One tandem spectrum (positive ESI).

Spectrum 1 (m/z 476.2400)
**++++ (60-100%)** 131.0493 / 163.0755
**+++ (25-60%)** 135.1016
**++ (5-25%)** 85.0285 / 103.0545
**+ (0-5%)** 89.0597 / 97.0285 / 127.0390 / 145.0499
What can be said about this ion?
Small ions: 135.1016 C6H15O3+, 103.0545 C8H7+, 85.0285 C4H5O2+. Ranked ion formulas (unconfirmed): C22H39NO8P+ 0.17. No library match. Retention 0.7 min.

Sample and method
Organism or sample type: Cucumis melo
Instrument: Q Exactive
Run details: time: 5 days; treatment: uninoculated control; material: root, middle section
Project: bacterized roots
Repository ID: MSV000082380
